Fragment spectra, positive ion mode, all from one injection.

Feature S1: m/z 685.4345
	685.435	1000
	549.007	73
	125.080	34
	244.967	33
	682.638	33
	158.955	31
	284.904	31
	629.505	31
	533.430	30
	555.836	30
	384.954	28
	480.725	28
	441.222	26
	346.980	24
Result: Ion formula probably C42H63NaO4P+. This ion alone may not settle the call. Observed at 8.7 min.

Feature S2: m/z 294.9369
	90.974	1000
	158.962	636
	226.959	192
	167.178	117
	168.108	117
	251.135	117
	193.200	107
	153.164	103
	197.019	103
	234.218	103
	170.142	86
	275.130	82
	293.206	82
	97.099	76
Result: Ion formula probably C6H8NaO6S3+. This ion alone may not settle the call. Much of the strong signal is not assigned to this ion. Observed at 10.0 min.

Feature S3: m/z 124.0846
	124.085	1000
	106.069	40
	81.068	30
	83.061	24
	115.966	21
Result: Ion formula probably C4H11N3Na+. This scan alone may not settle the call. Observed at 8.1 min.

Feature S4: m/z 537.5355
	282.278	1000 C18H36NO+
	299.303	476 C18H39N2O+
	537.533	347 precursor
	281.289	282
	283.282	235
	300.311	90
	284.281	71
Result: Tentatively N-[2-(hexadecanoylamino)ethyl]hexadecanamide, CCCCCCCCCCCCCCCC(=O)NCCNC(=O)CCCCCCCCCCCCCCC or a related isomer (C34H68N2O2, [M+H]+). Likely class: Fatty Acyls. This scan alone may not settle the call. Confidence 0.63. Observed at 7.5 min.
Structure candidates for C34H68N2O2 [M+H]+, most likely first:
- 0.63 N-[2-(hexadecanoylamino)ethyl]hexadecanamide, CCCCCCCCCCCCCCCC(=O)NCCNC(=O)CCCCCCCCCCCCCCC
- 0.37 something else

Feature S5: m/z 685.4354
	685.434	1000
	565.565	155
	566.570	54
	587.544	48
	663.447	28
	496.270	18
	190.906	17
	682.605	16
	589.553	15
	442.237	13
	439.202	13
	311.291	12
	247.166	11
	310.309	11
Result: The ion is C42H63NaO4P+. This ion alone may not settle the call. Observed at 9.6 min.

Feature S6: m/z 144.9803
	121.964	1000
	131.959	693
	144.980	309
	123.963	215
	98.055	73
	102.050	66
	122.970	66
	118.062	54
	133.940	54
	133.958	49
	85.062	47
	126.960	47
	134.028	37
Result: Likely inorganic or metal-containing ion. Confidence 0.80. Observed at 9.2 min.

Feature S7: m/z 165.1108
	165.111	1000 precursor
	83.058	456 C2H8N2Na+
	124.084	304 C4H11N3Na+
	147.090	297
	125.078	220
	149.080	121 C5H10N4Na+
	107.058	74 C4H8N2Na+
	136.095	69
	122.080	64
	132.074	64
	111.076	62
	121.088	62
	126.064	49
	96.076	40
Result: Ion formula probably C6H14N4Na+. The call may need more than this one scan. Confidence 0.73. Observed at 10.0 min.

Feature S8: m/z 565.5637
	310.309	1000 C20H40NO+
	282.276	948
	565.564	705 precursor
	309.325	288 C20H41N2+
	299.304	276 C18H39N2O+
	283.281	273
	281.295	203 C18H37N2+
	327.334	185 C20H43N2O+
	311.312	141
	190.896	117
	328.341	86
	184.980	54
	166.092	52
	526.727	49
Result: Likely N-[2-(hexadecanoylamino)ethyl]octadecanamide, CCCCCCCCCCCCCCCCCC(=O)NCCNC(=O)CCCCCCCCCCCCCCC or a close isomer (C36H72N2O2, [M+H]+). Likely class: Fatty Acyls. This scan alone may not settle the call. Confidence 0.72. Observed at 9.5 min.
Structure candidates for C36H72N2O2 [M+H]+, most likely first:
- 0.72 N-[2-(hexadecanoylamino)ethyl]octadecanamide, CCCCCCCCCCCCCCCCCC(=O)NCCNC(=O)CCCCCCCCCCCCCCC
- 0.28 something else

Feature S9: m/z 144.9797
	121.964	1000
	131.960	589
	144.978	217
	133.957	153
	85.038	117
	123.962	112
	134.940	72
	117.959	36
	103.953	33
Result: Likely inorganic or metal-containing ion. This scan alone may not settle the call. Confidence 0.52. Observed at 9.8 min.

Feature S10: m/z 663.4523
	663.451	1000 precursor
	607.392	952 C38H56O4P+
	439.198	679
	495.265	679 C30H40O4P+
	327.075	657 C18H16O4P+
	383.138	469 C22H24O4P+
	440.203	331
	551.324	291 C34H48O4P+
	251.041	252
	384.141	214
	608.389	212
	252.056	186
	233.030	143
	607.333	126
Result: [M+H]+ of C42H63O4P, probably Tris(2,4-di-tert-butylphenyl)phosphate, CC(C)(C)c1ccc(OP(=O)(Oc2ccc(C(C)(C)C)cc2C(C)(C)C)Oc2ccc(C(C)(C)C)cc2C(C)(C)C)c(C(C)(C)C)c1. Likely class: Organic phosphoric acids and derivatives. Confidence 0.79. Observed at 9.6 min.
Structure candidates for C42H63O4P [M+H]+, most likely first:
- 0.79 Tris(2,4-di-tert-butylphenyl)phosphate, CC(C)(C)c1ccc(OP(=O)(Oc2ccc(C(C)(C)C)cc2C(C)(C)C)Oc2ccc(C(C)(C)C)cc2C(C)(C)C)c(C(C)(C)C)c1
- 0.21 something else

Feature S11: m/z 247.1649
	124.086	1000 C6H10N3+
	148.086	138 C8H10N3+
	206.146	108
	132.054	75 C7H6N3+
	125.092	56
	134.047	56
	189.105	56
	178.006	54
	131.066	49
	133.065	47
	152.111	47
	176.143	43
	207.109	39
	83.059	34
Result: The ion is C12H19N6+. This scan alone may not settle the call. Confidence 0.95. Observed at 10.0 min.

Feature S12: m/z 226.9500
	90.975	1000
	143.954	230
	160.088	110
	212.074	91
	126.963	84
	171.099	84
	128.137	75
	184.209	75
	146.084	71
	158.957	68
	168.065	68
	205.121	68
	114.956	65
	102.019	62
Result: Ion formula probably C5H7O4S3+. This scan alone may not settle the call. Much of the strong signal is not assigned to this ion. Observed at 9.9 min.

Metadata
Organism listed for the study: Homo sapiens
Acquired on: maXis
Study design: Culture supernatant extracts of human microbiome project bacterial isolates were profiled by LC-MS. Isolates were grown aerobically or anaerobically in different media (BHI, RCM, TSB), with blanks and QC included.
Run details: medium: brain heart infusion broth; setting: anaerobic; extract: SPE, 100% methanol elution; strain: Bifidobacterium longum subsp. longum 2-2B; material: culture supernatant; method: C18 reverse phase, positive ESI, maXis Impact HD
Project: HMP cultures full set
Keywords: bacteria, cultures, gut
Repository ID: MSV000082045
